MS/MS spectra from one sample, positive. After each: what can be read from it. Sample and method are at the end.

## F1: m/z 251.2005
strong (>30%): 191.1430 [C13H19O+] 219.1380 251.2004 [C16H27O2+ precursor]
medium (5-30%): 81.0701 [C6H9+] 93.0699 [C7H9+] 95.0856 [C7H11+] 107.0855 [C8H11+] 109.0648 [C7H9O+] 109.1012 [C8H13+] 119.0855 [C9H11+] 121.1012 [C9H13+] 131.0855 [C10H11+] 133.1012 [C10H13+] 135.1168 [C10H15+] 145.1012 149.0961 [C10H13O+] 159.1169 173.1325 [C13H17+]
Ion formula C16H27O2+; adduct and structure open. Elutes at 585 s.

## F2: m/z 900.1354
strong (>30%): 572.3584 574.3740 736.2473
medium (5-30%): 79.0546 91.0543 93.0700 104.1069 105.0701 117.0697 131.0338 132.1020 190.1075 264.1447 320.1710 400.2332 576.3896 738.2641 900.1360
By mass alone: 132.1020 C6H14NO2+, 131.0338 C5H7O4+, 117.0697 C9H9+, 105.0701 C8H9+, 104.1069 C5H14NO+, 93.0700 C7H9+, 91.0543 C7H7+, 79.0546 C6H7+. Often a marker: 104.1069 (choline), 91.0543 (benzyl or tropylium); isomers are possible. No formula scored well. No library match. Elutes at 613 s.

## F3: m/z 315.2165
strong (>30%): 195.1744 [C13H23O+] 251.1643 [C15H23O3+] 269.1748 [C15H25O4+]
medium (5-30%): 81.0701 [C6H9+] 83.0493 [C5H7O+] 93.0700 [C7H9+] 95.0856 [C7H11+] 107.0856 [C8H11+] 109.1013 [C8H13+] 111.0441 [C6H7O2+] 121.1013 [C9H13+] 135.1169 [C10H15+] 173.1324 [C13H17+] 177.1638 [C13H21+] 187.1481 [C14H19+] 205.1589 [C14H21O+] 223.1693 [C14H23O2+] 283.1695
C17H31O5+; most likely C17H30O5 as [M+H]+. No structure assigned. Elutes at 614 s.

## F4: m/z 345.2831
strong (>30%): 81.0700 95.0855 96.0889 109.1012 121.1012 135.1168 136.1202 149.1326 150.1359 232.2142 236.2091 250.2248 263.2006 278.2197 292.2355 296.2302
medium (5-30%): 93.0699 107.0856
C19H38NO4+; most likely C19H34O4 as [M+NH4]+. No structure assigned. What was isolated is the M+1 isotope of that ion. Elutes at 615 s.

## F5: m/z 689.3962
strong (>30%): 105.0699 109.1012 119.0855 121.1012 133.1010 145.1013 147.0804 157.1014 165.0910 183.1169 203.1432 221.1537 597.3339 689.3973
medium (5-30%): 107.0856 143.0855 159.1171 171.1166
By mass alone: 171.1166 C13H15+, 165.0910 C10H13O2+, 159.1171 C12H15+, 157.1014 C12H13+, 145.1013 C11H13+, 143.0855 C11H11+, 133.1010 C10H13+, 121.1012 C9H13+, 119.0855 C9H11+, 109.1012 C8H13+, 107.0856 C8H11+, 105.0699 C8H9+. Candidate ion formulas, none certain: C42H58O6P+ (100% of fragment height); C32H57N4O12+ (100% of fragment height). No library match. Elutes at 623 s.

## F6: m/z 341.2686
strong (>30%): 81.0700 [C6H9+] 93.0699 [C7H9+] 95.0856 [C7H11+] 121.1012 [C9H13+] 135.1169 [C10H15+] 277.2162 [C18H29O2+] 291.2319 [C19H31O2+] 309.2422 [C19H33O3+]
medium (5-30%): 83.0857 [C6H11+] 107.0856 [C8H11+] 109.1012 [C8H13+] 119.0856 [C9H11+] 133.1011 [C10H13+] 147.1170 [C11H15+] 149.1328 [C11H17+] 264.2039 273.1849 309.1848
C20H37O4+; most likely C20H36O4 as [M+H]+. No structure assigned. Class: Fatty Acyls. Elutes at 633 s.

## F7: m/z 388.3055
strong (>30%): 81.0701 [C6H9+] 83.0857 [C6H11+] 95.0856 [C7H11+] 107.0856 [C8H11+] 109.1013 [C8H13+] 121.1013 [C9H13+] 123.1168 [C9H15+] 133.1012 [C10H13+] 135.1169 [C10H15+] 279.2323 [C18H31O2+] 289.2158 [C19H29O2+] 293.2476 [C19H33O2+] 303.2321 [C20H31O2+] 307.2278 [C19H31O3+] 321.2422 [C20H33O3+] 321.2792 339.2540 [C20H35O4+]
medium (5-30%): 93.0699 [C7H9+]
C21H42NO5+; most likely C21H38O5 as [M+NH4]+. No structure assigned. Elutes at 636 s.

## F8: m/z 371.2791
strong (>30%): 81.0701 [C6H9+] 95.0856 [C7H11+] 109.1012 [C8H13+] 121.1012 [C9H13+] 123.1168 [C9H15+] 135.1169 [C10H15+] 289.2160 [C19H29O2+] 307.2274 [C19H31O3+] 321.2783
medium (5-30%): 83.0857 [C6H11+] 93.0699 [C7H9+] 107.0856 [C8H11+] 147.1171 [C11H15+] 149.1325 [C11H17+] 161.1325 [C12H17+] 261.2217 [C18H29O+] 293.2475 [C19H33O2+] 303.2671
C21H39O5+; most likely C21H38O5 as [M+H]+. No structure assigned. Class: Fatty Acyls. Elutes at 640 s.

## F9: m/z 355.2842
strong (>30%): 305.2473 [C20H33O2+]
medium (5-30%): 81.0700 [C6H9+] 83.0855 [C6H11+] 93.0703 [C7H9+] 95.0855 [C7H11+] 107.0853 [C8H11+] 109.1013 [C8H13+] 119.0856 [C9H11+] 121.1010 [C9H13+] 133.1006 [C10H13+] 135.1170 [C10H15+] 137.0960 [C9H13O+] 259.2420 [C19H31+] 277.2524 [C19H33O+] 305.2122 314.3303 314.3634
weak (<5%): 123.1167 [C9H15+]
C21H39O4+; most likely C21H38O4 as [M+H]+. No structure assigned. Elutes at 652 s.

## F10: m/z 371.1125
strong (>30%): 353.1021 [C20H17O6+] 371.1129 [C20H19O7+ precursor]
medium (5-30%): 307.0969 [C19H15O4+] 325.1061 [C19H17O5+] 335.0914 [C20H15O5+]
weak (<5%): 112.0758 305.1036 311.0896 324.0619 329.1014 [C18H17O6+] 343.1160
C20H19O7+; most likely C20H18O7 as [M+H]+. No structure assigned. Elutes at 682 s.
Chance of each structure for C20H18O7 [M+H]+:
CCC1(O)CCc2c(cc3c(c2O)C(=O)c2c(O)ccc(O)c2C3=O)C1O, p=30%
none of these, p=70%

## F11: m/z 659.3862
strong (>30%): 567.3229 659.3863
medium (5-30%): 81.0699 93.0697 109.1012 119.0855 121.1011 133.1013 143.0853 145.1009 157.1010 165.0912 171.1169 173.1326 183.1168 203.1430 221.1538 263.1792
By mass alone: 173.1326 C13H17+, 171.1169 C13H15+, 165.0912 C10H13O2+, 157.1010 C12H13+, 145.1009 C11H13+, 143.0853 C11H11+, 133.1013 C10H13+, 121.1011 C9H13+, 119.0855 C9H11+, 109.1012 C8H13+, 93.0697 C7H9+, 81.0699 C6H9+. Candidate ion formulas, none certain: C41H56O5P+ (96% of fragment height); C31H55N4O11+ (100% of fragment height). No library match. Elutes at 715 s.

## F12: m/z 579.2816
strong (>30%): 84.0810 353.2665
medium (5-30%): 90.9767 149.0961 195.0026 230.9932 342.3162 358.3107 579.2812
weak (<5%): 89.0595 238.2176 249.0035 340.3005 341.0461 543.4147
By mass alone: 149.0961 C10H13O+, 84.0810 C5H10N+. Often a marker: 84.0810 (lysine or pipecolate immonium); isomers are possible. No formula scored well. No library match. Elutes at 780 s.

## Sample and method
Source given for the study: Ocean Environmental Samples
Mass spectrometer: Q Exactive
Run details: method: Q Exactive LC-MS
Dataset: 220420 PlumesBlooms EnvMetabOrbi
MassIVE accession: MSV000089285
